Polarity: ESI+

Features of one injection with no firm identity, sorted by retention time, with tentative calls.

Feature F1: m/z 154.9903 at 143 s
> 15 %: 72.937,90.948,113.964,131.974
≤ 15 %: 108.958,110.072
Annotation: Reads as inorganic or metal-containing ion. Confidence 0.80.

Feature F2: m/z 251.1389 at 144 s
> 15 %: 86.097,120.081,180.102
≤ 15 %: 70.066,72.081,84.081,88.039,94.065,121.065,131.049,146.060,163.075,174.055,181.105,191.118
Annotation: Main product ions: 180.102 C10H14NO2+, 120.081 C8H10N+. Tentatively COC(=O)C(Cc1ccccc1)NC(=O)C(C)N or a related isomer (C13H18N2O3, [M+H]+). Likely class: Carboxylic acids and derivatives. Confidence 0.61.
Possible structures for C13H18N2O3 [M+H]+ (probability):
COC(=O)C(Cc1ccccc1)NC(=O)C(C)N (0.61)
none of these (0.39)

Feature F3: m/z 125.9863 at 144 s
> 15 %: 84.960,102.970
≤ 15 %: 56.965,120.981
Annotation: Likely calcium adduct ion: CaC3H4NO2+. Confidence 0.65.

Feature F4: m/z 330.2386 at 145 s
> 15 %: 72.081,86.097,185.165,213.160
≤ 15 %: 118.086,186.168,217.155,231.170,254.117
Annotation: Main product ions: 185.165 C10H21N2O+, 86.097 C5H12N+, 72.081 C4H10N+. C16H32N3O4+; most likely C16H31N3O4 as [M+H]+. No structure assigned. Likely class: Polypeptides. Confidence 1.00.
Possible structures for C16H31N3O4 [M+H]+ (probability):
Leu-Val-Val, CC(C)CC(N)C(=O)NC(C(=O)NC(C(=O)O)C(C)C)C(C)C (0.11)
Ile-Val-Val, CCC(C)C(N)C(=O)NC(C(=O)NC(C(=O)O)C(C)C)C(C)C (0.05)
Val-Ile-Val, CCC(C)C(NC(=O)C(N)C(C)C)C(=O)NC(C(=O)O)C(C)C (0.05)
Val-Leu-Val, CC(C)CC(NC(=O)C(N)C(C)C)C(=O)NC(C(=O)O)C(C)C (0.03)
none of these (0.76)

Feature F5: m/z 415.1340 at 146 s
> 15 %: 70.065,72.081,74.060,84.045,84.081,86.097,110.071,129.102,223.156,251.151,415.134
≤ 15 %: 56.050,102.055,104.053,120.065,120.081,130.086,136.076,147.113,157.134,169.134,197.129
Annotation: [M+Na]+ of C16H20N6O6; best candidate, uncertain: COC(=O)NC(C(=O)OC)C(O)Cc1c(C)nc2n(C)c3nc[nH]c3c(=O)n12. Likely class: Carboxylic acids and derivatives. This ion alone may not settle the call. Confidence 0.57.

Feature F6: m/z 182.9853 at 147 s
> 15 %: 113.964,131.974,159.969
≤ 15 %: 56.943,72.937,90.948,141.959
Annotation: Reads as inorganic or metal-containing ion. Confidence 0.80.

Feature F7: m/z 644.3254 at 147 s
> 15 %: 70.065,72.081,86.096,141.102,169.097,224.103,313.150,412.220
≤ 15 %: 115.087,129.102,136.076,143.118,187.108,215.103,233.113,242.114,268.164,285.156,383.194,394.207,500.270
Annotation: Fragments with one fitting formula: 169.097 C8H13N2O2+, 143.118 C7H15N2O+, 141.102 C7H13N2O+, 129.102 C6H13N2O+, 115.087 C5H11N2O+, 86.096 C5H12N+, 72.081 C4H10N+, 70.065 C4H8N+. Possible markers: 86.096 (leucine or isoleucine immonium), 70.065 (proline immonium).

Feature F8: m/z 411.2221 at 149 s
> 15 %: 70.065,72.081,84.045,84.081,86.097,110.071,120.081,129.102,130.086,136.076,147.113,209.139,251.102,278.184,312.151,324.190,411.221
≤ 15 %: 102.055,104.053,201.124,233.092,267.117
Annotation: Fragments with one fitting formula: 136.076 C8H10NO+, 129.102 C6H13N2O+, 120.081 C8H10N+, 110.071 C5H8N3+, 86.097 C5H12N+, 84.081 C5H10N+, 72.081 C4H10N+, 70.065 C4H8N+. Possible markers: 136.076 (tyrosine immonium), 120.081 (phenylalanine immonium), 110.071 (histidine immonium). Candidate ion formulas, none certain: C19H31N4O6+, score 0.12.
